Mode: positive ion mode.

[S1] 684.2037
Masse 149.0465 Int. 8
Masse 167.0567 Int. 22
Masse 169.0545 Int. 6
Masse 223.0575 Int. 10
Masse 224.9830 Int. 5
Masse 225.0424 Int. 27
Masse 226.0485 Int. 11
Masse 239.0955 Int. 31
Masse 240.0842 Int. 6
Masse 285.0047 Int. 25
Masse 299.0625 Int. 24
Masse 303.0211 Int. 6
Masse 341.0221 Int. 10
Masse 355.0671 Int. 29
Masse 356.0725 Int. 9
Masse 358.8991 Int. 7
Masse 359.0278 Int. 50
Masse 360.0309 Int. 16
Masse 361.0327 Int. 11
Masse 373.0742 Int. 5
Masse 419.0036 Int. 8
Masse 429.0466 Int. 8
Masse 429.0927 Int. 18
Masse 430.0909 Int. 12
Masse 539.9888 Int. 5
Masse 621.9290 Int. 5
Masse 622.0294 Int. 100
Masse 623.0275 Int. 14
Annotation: Reads as siloxane background ion. (p = 0.95). Retention 144 s.

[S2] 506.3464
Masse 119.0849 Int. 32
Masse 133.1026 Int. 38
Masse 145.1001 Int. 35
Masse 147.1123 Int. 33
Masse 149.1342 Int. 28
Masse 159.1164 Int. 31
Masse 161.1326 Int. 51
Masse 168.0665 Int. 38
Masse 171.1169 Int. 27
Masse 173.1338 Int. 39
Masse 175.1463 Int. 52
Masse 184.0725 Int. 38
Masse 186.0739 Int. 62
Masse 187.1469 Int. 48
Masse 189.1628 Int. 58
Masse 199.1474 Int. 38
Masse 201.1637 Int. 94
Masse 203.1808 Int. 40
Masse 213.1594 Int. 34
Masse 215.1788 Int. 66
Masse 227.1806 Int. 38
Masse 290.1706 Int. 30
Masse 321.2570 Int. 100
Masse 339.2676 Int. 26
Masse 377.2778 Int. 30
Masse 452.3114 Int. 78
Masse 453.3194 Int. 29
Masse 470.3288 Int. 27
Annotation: Losses from the precursor: 2 H2O to 470.3288. Low-mass fragments fit 173.1338 C13H17+, 171.1169 C13H15+, 161.1326 C12H17+, 159.1164 C12H15+, 147.1123 C6H15N2O2+. No confident formula. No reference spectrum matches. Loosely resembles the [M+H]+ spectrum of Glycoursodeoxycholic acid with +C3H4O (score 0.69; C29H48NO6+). Retention 320 s.

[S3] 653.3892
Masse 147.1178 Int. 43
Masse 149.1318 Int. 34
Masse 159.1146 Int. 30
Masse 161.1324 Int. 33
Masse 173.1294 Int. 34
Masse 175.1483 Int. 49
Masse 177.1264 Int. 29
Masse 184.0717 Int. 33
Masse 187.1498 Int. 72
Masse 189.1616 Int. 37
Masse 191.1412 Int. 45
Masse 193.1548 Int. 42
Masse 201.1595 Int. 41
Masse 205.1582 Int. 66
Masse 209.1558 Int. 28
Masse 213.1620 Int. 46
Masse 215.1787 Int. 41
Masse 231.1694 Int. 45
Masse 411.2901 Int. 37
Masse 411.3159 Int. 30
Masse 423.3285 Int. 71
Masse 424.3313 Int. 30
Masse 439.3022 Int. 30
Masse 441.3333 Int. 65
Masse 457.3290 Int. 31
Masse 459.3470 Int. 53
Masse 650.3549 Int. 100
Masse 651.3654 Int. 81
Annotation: Low-mass fragments fit 161.1324 C12H17+, 147.1178 C11H15+. No confident formula. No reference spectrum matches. Retention 247 s.

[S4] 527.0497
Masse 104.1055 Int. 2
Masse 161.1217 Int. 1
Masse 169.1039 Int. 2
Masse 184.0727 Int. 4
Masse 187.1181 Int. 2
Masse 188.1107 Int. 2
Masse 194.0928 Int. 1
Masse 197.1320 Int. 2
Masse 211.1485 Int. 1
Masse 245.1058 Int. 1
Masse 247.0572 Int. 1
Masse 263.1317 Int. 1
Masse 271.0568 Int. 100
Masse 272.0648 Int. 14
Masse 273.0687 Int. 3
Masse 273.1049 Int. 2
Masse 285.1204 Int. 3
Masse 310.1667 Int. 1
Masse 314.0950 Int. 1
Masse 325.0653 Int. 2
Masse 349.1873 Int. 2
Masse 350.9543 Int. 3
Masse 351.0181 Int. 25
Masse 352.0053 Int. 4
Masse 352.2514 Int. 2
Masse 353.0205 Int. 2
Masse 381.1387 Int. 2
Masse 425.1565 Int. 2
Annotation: Tentative composition C21H19O14S+. (p = 0.59). Retention 200 s.
Structure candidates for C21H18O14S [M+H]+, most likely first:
O=C(O)C1OC(Oc2cc(O)c3c(=O)cc(-c4ccc(OS(=O)(=O)O)cc4)oc3c2)C(O)C(O)C1O 0.23
O=C(O)C1OC(Oc2cc(O)c3c(=O)c(-c4ccc(OS(=O)(=O)O)cc4)coc3c2)C(O)C(O)C1O 0.04
none of these 0.73
Peaks:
351.0181: C15H11O8S+

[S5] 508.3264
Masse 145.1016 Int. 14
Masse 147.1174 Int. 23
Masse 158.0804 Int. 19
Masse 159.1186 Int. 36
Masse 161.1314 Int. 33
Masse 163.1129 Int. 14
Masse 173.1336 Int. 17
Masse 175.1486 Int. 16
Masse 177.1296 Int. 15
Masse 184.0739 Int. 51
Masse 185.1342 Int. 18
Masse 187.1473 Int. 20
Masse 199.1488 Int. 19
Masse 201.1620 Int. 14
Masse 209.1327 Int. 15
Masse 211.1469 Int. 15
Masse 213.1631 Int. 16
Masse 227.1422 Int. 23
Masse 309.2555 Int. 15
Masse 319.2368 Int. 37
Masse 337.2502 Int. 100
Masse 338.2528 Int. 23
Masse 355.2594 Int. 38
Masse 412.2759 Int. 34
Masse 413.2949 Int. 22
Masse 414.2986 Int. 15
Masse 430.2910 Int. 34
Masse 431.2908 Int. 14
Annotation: Low-mass fragments fit 173.1336 C13H17+, 163.1129 C11H15O+, 147.1174 C11H15+, 145.1016 C11H13+. No confident formula. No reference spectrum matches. Retention 286 s.

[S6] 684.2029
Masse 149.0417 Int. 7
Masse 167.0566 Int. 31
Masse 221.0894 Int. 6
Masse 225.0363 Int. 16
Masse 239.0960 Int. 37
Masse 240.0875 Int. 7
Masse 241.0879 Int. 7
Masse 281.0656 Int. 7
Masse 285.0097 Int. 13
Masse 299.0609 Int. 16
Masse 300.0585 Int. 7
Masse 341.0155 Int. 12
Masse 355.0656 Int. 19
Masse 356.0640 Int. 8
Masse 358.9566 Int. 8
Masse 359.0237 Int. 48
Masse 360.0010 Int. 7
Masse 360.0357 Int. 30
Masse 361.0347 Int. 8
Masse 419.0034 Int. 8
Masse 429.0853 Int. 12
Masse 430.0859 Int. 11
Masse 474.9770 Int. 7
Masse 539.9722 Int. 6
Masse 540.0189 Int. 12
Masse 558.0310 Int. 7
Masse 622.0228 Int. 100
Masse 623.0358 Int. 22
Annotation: Reads as siloxane background ion. This scan alone may not settle the call. (p = 0.93). Retention 77 s.

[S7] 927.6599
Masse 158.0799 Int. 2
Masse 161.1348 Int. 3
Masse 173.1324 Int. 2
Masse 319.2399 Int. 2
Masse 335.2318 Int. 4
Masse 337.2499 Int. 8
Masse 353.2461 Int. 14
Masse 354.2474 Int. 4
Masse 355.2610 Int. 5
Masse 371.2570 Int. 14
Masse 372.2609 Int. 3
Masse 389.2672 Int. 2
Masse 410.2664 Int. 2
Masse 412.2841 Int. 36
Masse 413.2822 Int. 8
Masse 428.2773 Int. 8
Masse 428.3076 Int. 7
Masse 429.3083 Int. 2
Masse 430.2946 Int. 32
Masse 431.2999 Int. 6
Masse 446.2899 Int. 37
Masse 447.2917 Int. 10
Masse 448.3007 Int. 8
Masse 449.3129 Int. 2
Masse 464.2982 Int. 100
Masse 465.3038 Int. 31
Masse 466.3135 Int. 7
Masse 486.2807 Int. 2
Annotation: The ion is C54H91N2O10+. This scan alone may not settle the call. (p = 0.96). Retention 298 s.
Structure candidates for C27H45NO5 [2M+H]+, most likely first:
COC(=O)CNC(=O)CCC(C)C1CCC2C3C(O)CC4CC(O)CCC4(C)C3CCC12C 0.12
Sarcoursodeoxycholic acid, CC(CCC(=O)N(C)CC(=O)O)C1CCC2C3C(O)CC4CC(O)CCC4(C)C3CCC12C 0.09
Ala-HDCA, CC(NC(=O)CCC(C)C1CCC2C3CC(O)C4CC(O)CCC4(C)C3CCC12C)C(=O)O (in silico) 0.06
Alanine conjugated chenodeoxycholic acid, CC(NC(=O)CCC(C)C1CCC2C3C(O)CC4CC(O)CCC4(C)C3CCC12C)C(=O)O 0.05
none of these 0.68
Peaks:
337.2499: C19H33N2O3+
412.2841: C26H38NO3+
430.2946: C26H40NO4+
446.2899: C26H40NO5+
448.3007: C33H38N+

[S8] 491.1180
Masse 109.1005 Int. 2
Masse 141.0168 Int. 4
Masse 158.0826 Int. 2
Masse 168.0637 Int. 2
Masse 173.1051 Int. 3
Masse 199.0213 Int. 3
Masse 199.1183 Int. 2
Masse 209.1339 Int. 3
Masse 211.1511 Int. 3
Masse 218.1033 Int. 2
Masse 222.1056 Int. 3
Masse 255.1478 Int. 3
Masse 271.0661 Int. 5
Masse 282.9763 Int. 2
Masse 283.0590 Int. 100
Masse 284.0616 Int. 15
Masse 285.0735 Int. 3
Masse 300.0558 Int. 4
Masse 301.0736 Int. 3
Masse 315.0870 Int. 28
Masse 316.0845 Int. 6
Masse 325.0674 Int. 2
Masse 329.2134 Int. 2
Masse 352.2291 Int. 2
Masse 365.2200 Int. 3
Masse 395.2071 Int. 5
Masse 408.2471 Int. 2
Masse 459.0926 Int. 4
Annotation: Tentative composition C23H23O12+. (p = 0.80). Retention 210 s.
Peaks:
271.0661: C8H15O10+
283.0590: C16H11O5+
315.0870: C17H15O6+
459.0926: C22H19O11+ (CH4O lost)

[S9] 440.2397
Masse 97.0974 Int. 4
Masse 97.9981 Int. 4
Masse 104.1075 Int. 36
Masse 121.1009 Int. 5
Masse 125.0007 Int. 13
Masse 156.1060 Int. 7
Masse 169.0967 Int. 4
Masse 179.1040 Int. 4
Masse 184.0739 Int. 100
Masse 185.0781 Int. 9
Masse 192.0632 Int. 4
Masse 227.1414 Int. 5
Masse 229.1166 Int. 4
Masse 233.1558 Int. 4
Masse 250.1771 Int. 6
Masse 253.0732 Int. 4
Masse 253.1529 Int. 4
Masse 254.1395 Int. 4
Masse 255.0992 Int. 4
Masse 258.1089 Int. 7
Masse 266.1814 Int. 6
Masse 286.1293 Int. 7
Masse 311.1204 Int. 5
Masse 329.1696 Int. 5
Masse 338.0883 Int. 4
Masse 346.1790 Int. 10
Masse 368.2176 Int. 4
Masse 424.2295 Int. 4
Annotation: Tentative composition C19H39NO8P+. Class: Glycerophospholipids. (p = 0.64). Retention 207 s.
Structure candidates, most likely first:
CCCCCC(=O)OC(COC(=O)CCCC)COP(=O)(O)OCC[N+](C)(C)C as [M]+ 0.09
CCCCCC(=O)OCC(COP(=O)([O-])OCC[N+](C)(C)C)OC(=O)CCCC as [M+H]+ (in silico) 0.05
CCCCCC(=O)OC(COC(=O)CCCC)COP(=O)([O-])OCC[N+](C)(C)C as [M+H]+ (in silico) 0.03
none of these 0.83
Peaks:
104.1075: C5H14NO+
121.1009: C9H13+
125.0007: C2H6O4P+
184.0739: C5H15NO4P+
255.0992: C9H20O6P+
258.1089: C8H21NO6P+
346.1790: C16H29NO5P+ (C3H10O3 lost)
368.2176: C16H35NO6P+ (C3H4O2 lost)

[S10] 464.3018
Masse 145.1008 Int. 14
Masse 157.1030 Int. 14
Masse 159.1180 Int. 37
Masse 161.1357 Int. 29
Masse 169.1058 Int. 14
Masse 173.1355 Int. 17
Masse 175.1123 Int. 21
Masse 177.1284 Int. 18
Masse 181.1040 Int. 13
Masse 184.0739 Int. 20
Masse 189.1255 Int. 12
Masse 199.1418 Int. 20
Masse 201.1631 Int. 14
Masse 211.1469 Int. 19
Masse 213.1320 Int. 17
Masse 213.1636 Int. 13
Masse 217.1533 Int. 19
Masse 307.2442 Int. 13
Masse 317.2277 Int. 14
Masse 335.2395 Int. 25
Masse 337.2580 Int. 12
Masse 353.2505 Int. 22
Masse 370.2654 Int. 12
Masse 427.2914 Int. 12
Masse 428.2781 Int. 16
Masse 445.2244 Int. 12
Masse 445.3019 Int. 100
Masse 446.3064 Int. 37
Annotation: Tentative composition C26H42NO6+. Retention 220 s.

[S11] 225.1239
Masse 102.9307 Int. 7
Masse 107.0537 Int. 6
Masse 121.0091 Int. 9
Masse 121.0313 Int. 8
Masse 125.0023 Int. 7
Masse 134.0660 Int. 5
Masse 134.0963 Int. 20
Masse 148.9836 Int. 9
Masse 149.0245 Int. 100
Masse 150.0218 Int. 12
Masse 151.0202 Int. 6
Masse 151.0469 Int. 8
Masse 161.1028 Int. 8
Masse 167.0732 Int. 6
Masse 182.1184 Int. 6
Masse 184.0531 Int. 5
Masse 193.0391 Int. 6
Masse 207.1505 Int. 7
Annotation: Tentative composition C11H17N2O3+. This scan alone may not settle the call. Much of the strong signal is not assigned to this ion. Retention 73 s.

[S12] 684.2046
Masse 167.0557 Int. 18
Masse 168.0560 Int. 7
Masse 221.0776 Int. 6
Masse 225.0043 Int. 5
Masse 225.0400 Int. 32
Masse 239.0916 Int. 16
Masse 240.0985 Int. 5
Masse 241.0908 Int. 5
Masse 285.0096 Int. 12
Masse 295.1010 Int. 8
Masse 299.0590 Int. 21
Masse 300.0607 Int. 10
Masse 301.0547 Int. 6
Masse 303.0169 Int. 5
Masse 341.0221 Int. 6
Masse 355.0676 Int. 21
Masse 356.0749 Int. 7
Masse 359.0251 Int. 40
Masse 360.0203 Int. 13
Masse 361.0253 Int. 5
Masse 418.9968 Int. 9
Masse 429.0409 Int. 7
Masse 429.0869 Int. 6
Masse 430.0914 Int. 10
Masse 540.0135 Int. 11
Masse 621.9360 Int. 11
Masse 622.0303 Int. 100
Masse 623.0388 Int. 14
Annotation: Reads as siloxane background ion. (p = 0.95). Retention 113 s.

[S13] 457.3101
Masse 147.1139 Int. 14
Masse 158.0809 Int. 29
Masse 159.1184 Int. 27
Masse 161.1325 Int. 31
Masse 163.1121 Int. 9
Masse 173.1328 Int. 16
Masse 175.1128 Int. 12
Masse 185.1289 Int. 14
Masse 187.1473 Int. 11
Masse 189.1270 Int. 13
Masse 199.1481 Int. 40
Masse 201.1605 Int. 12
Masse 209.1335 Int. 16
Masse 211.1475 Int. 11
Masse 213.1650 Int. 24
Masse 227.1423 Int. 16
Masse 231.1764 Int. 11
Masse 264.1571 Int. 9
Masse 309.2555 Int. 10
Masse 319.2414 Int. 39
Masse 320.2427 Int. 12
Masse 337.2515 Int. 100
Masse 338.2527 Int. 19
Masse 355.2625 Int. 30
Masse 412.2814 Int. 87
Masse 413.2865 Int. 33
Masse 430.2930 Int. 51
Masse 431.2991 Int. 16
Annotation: Low-mass fragments fit 173.1328 C13H17+, 161.1325 C12H17+. No confident formula. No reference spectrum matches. Retention 271 s.

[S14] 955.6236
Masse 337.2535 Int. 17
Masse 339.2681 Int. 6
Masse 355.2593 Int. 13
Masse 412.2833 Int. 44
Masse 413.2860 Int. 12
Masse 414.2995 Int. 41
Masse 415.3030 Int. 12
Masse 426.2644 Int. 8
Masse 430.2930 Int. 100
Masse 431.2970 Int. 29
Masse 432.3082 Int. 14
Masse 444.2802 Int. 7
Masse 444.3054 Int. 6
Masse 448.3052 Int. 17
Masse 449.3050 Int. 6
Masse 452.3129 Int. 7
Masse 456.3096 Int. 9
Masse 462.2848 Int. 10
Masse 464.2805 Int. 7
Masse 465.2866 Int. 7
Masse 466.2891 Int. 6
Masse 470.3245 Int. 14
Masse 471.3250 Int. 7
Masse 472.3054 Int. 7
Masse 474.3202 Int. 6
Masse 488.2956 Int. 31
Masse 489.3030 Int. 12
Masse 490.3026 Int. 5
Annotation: Tentative composition C54H87N2O12+. (p = 0.52). Retention 287 s.
Peaks:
337.2535: C24H33O+
339.2681: C24H35O+
355.2593: C19H35N2O4+
412.2833: C26H38NO3+
414.2995: C26H40NO3+
426.2644: C26H36NO4+
444.2802: C19H42NO10+
448.3052: C26H42NO5+
449.3050: C30H41O3+
456.3096: C28H42NO4+
462.2848: C26H40NO6+
464.2805: C29H38NO4+
470.3245: C29H44NO4+
472.3054: C28H42NO5+
474.3202: C28H44NO5+
488.2956: C35H38NO+

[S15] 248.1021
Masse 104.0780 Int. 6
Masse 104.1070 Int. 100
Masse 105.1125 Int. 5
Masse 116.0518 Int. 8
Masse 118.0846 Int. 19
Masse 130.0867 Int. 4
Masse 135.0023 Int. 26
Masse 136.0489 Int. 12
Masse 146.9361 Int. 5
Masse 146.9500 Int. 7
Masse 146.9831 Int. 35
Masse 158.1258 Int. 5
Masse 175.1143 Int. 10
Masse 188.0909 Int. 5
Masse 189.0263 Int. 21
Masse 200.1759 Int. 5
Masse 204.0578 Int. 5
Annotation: The ion is C8H20NNaO4P+. Another ion of the same compound would help confirm this. Retention 18 s.

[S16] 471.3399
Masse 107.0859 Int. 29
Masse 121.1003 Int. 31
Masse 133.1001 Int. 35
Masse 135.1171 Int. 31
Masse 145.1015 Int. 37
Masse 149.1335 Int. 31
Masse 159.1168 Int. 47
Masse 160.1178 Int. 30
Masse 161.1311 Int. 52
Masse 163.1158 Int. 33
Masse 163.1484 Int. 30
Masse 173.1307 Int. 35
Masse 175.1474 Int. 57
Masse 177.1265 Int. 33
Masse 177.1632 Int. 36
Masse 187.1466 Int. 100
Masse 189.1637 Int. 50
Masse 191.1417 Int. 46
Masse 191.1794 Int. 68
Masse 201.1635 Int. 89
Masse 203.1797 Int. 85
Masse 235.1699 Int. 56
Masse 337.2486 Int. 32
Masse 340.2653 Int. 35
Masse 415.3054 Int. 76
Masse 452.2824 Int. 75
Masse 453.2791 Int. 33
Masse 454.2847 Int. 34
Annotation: Low-mass fragments fit 163.1484 C12H19+, 159.1168 C12H15+, 149.1335 C11H17+, 145.1015 C11H13+, 135.1171 C10H15+, 107.0859 C8H11+. No confident formula. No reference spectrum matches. Retention 300 s.

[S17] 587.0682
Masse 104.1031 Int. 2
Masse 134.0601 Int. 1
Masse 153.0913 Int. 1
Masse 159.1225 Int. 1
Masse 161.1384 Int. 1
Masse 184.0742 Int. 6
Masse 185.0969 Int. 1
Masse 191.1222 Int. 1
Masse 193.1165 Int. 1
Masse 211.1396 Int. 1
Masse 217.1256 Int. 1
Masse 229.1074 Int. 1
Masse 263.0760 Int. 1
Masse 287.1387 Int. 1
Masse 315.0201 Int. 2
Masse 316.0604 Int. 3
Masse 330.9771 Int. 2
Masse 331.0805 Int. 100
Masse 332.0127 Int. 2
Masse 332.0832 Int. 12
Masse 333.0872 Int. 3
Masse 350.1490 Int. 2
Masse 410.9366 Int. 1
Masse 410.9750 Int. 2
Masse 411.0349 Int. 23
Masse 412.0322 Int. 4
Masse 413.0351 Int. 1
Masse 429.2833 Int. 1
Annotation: Likely formula C23H22O16S ([M+H]+, ion C23H23O16S+). Class: Flavonoids. (p = 0.82). Retention 206 s.
Peaks:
411.0349: C20H11O10+

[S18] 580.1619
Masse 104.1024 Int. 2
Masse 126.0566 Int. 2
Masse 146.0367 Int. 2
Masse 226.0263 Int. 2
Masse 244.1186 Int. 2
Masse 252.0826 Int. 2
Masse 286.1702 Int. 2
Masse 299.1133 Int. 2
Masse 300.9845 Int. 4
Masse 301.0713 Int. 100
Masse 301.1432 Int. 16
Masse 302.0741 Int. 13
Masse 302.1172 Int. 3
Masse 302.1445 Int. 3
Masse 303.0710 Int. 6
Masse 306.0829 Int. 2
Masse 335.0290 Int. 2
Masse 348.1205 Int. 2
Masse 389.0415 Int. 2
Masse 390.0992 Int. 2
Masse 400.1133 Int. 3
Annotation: Formula candidates: C26H30NO14+ (93% of fragment height). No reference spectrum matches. Retention 156 s.

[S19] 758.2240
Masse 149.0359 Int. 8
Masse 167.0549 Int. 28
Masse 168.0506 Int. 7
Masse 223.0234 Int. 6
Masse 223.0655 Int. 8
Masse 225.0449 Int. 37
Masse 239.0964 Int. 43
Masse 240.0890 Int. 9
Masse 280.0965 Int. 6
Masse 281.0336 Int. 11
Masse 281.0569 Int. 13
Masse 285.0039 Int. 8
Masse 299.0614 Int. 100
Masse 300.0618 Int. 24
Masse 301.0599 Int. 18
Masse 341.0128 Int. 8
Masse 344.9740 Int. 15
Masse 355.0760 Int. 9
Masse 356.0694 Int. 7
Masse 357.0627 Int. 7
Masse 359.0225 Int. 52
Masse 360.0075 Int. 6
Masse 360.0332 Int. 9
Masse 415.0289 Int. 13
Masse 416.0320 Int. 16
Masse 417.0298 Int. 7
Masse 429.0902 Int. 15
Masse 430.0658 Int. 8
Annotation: Reads as siloxane background ion. (p = 0.95). Retention 40 s.

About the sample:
Source given for the study: animalia
MS platform: maXis
Preparation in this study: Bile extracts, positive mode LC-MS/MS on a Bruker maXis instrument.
Material: bile
Method: positive mode LC-MS/MS, maXis
Data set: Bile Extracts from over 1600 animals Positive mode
Keywords: Bile Acids, Animals, Bile Salts
Accession: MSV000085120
